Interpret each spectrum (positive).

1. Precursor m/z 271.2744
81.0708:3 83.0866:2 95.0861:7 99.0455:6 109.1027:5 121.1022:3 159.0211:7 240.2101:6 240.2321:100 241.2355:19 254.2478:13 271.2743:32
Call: [M+H]+ of C16H34N2O; a weak lead is putrescine-C12:0, CCCCCCCCCCCC(=O)NCCCCN or something close to it. This scan alone may not settle the call. Confidence 0.52. RT = 4.3 min.
Peak assignments: 271.2743 C16H35N2O+ (precursor) | 254.2478 C16H32NO+ (loss of NH3) | 240.2321 C15H30NO+ (loss of CH5N) | 95.0861 C7H11+

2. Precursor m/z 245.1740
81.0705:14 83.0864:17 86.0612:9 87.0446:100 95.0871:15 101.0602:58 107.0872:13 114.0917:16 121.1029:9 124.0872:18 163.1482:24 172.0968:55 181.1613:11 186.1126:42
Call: Tentative composition C13H25O4+. This ion alone may not settle the call. Confidence 0.68. RT = 4.3 min.
Peak assignments: 163.1482 C12H19+ (loss of CH6O4) | 101.0602 C5H9O2+ | 87.0446 C4H7O2+ | 83.0864 C6H11+ | 81.0705 C6H9+

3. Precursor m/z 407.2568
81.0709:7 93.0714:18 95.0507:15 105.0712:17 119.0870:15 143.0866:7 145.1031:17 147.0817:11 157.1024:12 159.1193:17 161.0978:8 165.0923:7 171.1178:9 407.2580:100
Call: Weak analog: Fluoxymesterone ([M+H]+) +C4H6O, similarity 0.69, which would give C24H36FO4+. Small ions: 171.1178 C13H15+, 143.0866 C11H11+. RT = 4.4 min

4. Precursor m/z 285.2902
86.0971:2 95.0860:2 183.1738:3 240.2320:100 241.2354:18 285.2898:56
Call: [M+H]+ of C17H36N2O; probably N-[3-(Dimethylamino)propyl]dodecanamide, CCCCCCCCCCCC(=O)NCCCN(C)C or a near isomer. Class: Fatty Acyls. Confidence 0.90. RT = 4.4 min.
Peak assignments: 285.2898 C17H37N2O+ (precursor) | 240.2320 C15H30NO+ (loss of C2H7N)
Possible structures for C17H36N2O [M+H]+ (probability): N-[3-(Dimethylamino)propyl]dodecanamide, CCCCCCCCCCCC(=O)NCCCN(C)C, p=0.90 | none of these, p=0.10

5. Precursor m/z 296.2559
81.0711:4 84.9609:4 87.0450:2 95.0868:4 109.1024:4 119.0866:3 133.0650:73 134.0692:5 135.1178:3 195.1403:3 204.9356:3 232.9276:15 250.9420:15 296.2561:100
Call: Tentative composition C16H35NNaO2+. This ion alone may not settle the call. RT = 4.4 min

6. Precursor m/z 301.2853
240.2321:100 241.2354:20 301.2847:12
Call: [M+H]+ of C17H36N2O2; probably lauramidopropyl dimethylamine oxide, CCCCCCCCCCCC(=O)NCCC[N+](C)(C)[O-] or a near isomer. Class: Fatty Acyls. Confidence 0.76. RT = 4.4 min.
Peak assignments: 301.2847 C17H37N2O2+ (precursor) | 240.2321 C15H30NO+ (loss of C2H7NO)
Possible structures for C17H36N2O2 [M+H]+ (probability): lauramidopropyl dimethylamine oxide, CCCCCCCCCCCC(=O)NCCC[N+](C)(C)[O-], p=0.76 | none of these, p=0.24

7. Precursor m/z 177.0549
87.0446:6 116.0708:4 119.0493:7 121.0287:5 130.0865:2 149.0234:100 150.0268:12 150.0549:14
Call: Tentative composition C10H9O3+. Confidence 0.69. RT = 4.4 min.
Peak assignments: 149.0234 C8H5O3+ (loss of C2H4) | 121.0287 C7H5O2+ (loss of C3H4O) | 119.0493 C8H7O+ (loss of C2H2O2)
Possible structures for C10H10O4 [M+H-H2O]+ (probability): Monoethyl phthalate, CCOC(=O)c1ccccc1C(=O)O, p=0.15 | none of these, p=0.85

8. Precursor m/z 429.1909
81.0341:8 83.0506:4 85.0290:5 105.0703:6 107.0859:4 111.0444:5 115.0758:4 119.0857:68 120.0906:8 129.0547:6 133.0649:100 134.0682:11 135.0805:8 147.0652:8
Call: Tentative composition C24H29O7+. Confidence 0.88. RT = 4.4 min.
Peak assignments: 147.0652 C6H11O4+ | 135.0805 C9H11O+ | 133.0649 C9H9O+ | 129.0547 C6H9O3+ | 119.0857 C9H11+ | 111.0444 C6H7O2+ | 107.0859 C8H11+ | 105.0703 C8H9+ | 85.0290 C4H5O2+ | 81.0341 C5H5O+

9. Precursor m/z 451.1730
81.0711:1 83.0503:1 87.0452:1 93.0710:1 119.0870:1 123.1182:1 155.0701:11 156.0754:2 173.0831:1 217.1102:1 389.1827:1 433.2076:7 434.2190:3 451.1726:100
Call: Tentative composition C24H28NaO7+. This ion alone may not settle the call. RT = 4.4 min

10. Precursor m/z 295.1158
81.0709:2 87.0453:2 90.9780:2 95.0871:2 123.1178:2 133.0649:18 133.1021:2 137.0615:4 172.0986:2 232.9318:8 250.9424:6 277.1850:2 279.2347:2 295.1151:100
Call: Tentative composition C13H20NaO6+. This ion alone may not settle the call. RT = 4.4 min

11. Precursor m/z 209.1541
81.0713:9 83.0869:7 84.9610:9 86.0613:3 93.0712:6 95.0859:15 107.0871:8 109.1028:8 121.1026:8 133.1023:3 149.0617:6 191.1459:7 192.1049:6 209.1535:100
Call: The ion is C13H21O2+. RT = 4.5 min

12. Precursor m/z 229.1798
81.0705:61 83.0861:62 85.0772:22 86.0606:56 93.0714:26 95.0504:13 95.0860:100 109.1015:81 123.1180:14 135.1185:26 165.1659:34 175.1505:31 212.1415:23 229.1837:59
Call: Small ions: 109.1015 C8H13+, 95.0860 C7H11+, 83.0861 C6H11+, 81.0705 C6H9+. RT = 4.5 min

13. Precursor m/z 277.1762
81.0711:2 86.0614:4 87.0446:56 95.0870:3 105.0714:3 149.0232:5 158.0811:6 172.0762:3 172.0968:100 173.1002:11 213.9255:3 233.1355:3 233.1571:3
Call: Tentative composition C12H25N2O5+. Confidence 0.90. RT = 4.5 min.
Peak assignments: 172.0968 C8H14NO3+ | 158.0811 C7H12NO3+ | 149.0232 C8H5O3+ | 87.0446 C4H7O2+

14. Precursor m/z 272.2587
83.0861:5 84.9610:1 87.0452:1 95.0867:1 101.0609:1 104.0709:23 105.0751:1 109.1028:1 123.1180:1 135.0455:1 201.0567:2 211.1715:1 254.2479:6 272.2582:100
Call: The ion is C16H34NO2+. This scan alone may not settle the call. Confidence 0.98. RT = 4.5 min.
Peak assignments: 272.2582 C16H34NO2+ (precursor) | 254.2479 C16H32NO+ (loss of H2O) | 104.0709 C4H10NO2+ | 95.0867 C7H11+ | 83.0861 C6H11+

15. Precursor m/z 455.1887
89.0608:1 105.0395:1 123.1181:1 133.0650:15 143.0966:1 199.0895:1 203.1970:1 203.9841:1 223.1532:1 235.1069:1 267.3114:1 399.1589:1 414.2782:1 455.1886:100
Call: Tentatively 1,4,7,14,17,20-hexaoxacyclohexacosane-8,13,21,26-tetrone, O=C1CCCCC(=O)OCCOCCOC(=O)CCCCC(=O)OCCOCCO1 (C20H32O10, [M+Na]+). Class: Carboxylic acids and derivatives. This ion alone may not settle the call. Confidence 0.61. RT = 4.6 min.
Peak assignments: 455.1886 C20H32NaO10+ (precursor) | 133.0650 C9H9O+ | 89.0608 C4H9O2+

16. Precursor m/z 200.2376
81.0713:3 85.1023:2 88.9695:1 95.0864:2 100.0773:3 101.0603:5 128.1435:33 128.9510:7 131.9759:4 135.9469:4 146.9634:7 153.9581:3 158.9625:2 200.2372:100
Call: Tentative composition C13H30N+. This spectrum alone may not be enough to confirm it. Confidence 0.64. RT = 4.6 min.
Peak assignments: 200.2372 C13H30N+ (precursor) | 128.1435 C8H18N+ (loss of C5H12) | 85.1023 C6H13+

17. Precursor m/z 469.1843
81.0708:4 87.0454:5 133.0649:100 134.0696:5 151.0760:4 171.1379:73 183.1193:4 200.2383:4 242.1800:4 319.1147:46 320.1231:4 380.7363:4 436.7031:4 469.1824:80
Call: Tentative composition C24H30NaO8+. This scan alone may not settle the call. Confidence 0.83. RT = 4.6 min.
Peak assignments: 469.1824 C24H30NaO8+ (precursor) | 319.1147 C15H20NaO6+ | 171.1379 C10H19O2+ | 151.0760 C9H11O2+ | 133.0649 C9H9O+ | 81.0708 C6H9+

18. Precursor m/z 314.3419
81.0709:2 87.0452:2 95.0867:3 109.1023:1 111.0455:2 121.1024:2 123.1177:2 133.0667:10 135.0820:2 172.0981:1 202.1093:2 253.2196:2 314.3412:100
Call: Tentative composition C20H44NO+. This scan alone may not settle the call. RT = 4.6 min

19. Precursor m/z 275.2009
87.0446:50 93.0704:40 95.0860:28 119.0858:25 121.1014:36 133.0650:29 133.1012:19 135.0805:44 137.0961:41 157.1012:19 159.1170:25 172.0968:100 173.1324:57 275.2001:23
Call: C18H27O2+; most likely C18H26O2 as [M+H]+. No structure assigned. Confidence 0.73. RT = 4.6 min.
Peak assignments: 275.2001 C18H27O2+ (precursor) | 173.1324 C13H17+ | 159.1170 C12H15+ | 157.1012 C12H13+ | 137.0961 C9H13O+ | 135.0805 C9H11O+ | 133.1012 C10H13+ | 133.0650 C9H9O+ | 121.1014 C9H13+ | 119.0858 C9H11+ | 95.0860 C7H11+ | 93.0704 C7H9+ | 87.0446 C4H7O2+

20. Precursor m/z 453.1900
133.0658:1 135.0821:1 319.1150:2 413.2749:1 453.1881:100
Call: Tentative composition C24H30NaO7+. This scan alone may not settle the call. Confidence 0.89. RT = 4.6 min.
Peak assignments: 453.1881 C24H30NaO7+ (precursor) | 319.1150 C15H20NaO6+ | 133.0658 C9H9O+

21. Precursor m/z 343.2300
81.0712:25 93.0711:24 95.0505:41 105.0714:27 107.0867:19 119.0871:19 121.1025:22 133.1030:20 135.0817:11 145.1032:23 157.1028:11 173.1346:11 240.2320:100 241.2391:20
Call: No confident match or formula. RT = 4.6 min

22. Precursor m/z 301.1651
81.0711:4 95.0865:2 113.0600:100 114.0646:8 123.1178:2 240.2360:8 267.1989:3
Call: Tentative composition C15H25O6+. This ion alone may not settle the call. Confidence 0.78. RT = 4.6 min.
Peak assignments: 113.0600 C6H9O2+

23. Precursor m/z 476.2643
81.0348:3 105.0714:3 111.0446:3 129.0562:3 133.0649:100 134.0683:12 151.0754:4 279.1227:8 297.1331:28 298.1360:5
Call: Tentative composition C26H38NO7+. Confidence 0.52. RT = 4.7 min.
Peak assignments: 297.1331 C15H21O6+ | 279.1227 C15H19O5+ | 133.0649 C9H9O+

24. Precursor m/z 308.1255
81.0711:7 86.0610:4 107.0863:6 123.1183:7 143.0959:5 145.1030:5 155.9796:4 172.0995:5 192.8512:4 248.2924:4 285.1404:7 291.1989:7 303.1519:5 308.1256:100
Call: The ion is C17H19NNaO3+. This ion alone may not settle the call. RT = 4.7 min

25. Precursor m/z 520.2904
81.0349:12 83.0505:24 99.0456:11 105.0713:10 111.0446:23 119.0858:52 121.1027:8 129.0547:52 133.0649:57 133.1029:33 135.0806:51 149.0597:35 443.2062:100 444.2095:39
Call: C28H42NO8+; most likely C28H38O8 as [M+NH4]+. No structure assigned. Confidence 0.77. RT = 4.7 min.
Peak assignments: 443.2062 C25H31O7+ (loss of C3H11NO) | 149.0597 C9H9O2+ | 135.0806 C9H11O+ | 133.0649 C9H9O+ | 129.0547 C6H9O3+ | 119.0858 C9H11+ | 111.0446 C6H7O2+

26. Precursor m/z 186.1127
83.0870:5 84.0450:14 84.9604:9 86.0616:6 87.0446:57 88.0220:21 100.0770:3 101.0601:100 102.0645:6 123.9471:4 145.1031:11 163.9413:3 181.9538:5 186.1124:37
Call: Tentative composition C9H16NO3+. Confidence 0.78. RT = 4.7 min.
Peak assignments: 186.1124 C9H16NO3+ (precursor) | 101.0601 C5H9O2+ (loss of C4H7NO) | 87.0446 C4H7O2+ (loss of C5H9NO) | 84.0450 C4H6NO+

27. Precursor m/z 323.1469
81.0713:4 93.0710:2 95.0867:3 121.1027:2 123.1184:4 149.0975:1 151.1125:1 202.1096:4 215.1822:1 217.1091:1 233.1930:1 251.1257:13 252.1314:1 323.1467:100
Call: Tentative composition C15H24NaO6+. This scan alone may not settle the call. RT = 4.7 min

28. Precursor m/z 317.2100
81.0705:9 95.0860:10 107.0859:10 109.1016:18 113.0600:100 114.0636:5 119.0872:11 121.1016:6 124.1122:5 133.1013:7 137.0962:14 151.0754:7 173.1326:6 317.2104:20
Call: Tentative composition C20H29O3+. Confidence 0.79. RT = 4.8 min.
Peak assignments: 317.2104 C20H29O3+ (precursor) | 173.1326 C13H17+ | 151.0754 C9H11O2+ | 137.0962 C9H13O+ | 133.1013 C10H13+ | 121.1016 C9H13+ | 113.0600 C6H9O2+ | 109.1016 C8H13+ | 107.0859 C8H11+ | 95.0860 C7H11+ | 81.0705 C6H9+

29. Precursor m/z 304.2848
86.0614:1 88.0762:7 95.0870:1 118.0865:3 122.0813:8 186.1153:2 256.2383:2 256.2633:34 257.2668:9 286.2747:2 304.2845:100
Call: [M+H]+ of C17H37NO3; a weak lead is N,N-bis(2-hydroxyethyl)tridecan-1-amine oxide, CCCCCCCCCCCCC[N+]([O-])(CCO)CCO or something close to it. Confidence 0.67. RT = 4.8 min.
Peak assignments: 304.2845 C17H38NO3+ (precursor) | 286.2747 C17H36NO2+ (loss of H2O) | 256.2633 C16H34NO+ (loss of CH4O2) | 122.0813 C4H12NO3+ | 118.0865 C5H12NO2+ | 88.0762 C4H10NO+
Possible structures for C17H37NO3 [M+H]+ (probability): N,N-bis(2-hydroxyethyl)tridecan-1-amine oxide, CCCCCCCCCCCCC[N+]([O-])(CCO)CCO, p=0.67 | none of these, p=0.33

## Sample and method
Species: Zea mays
Acquired on: Q-Exactive
Sample: health: infected; method: Q-Exactive LC-MS/MS
Data set: 3D-Maize I
Repository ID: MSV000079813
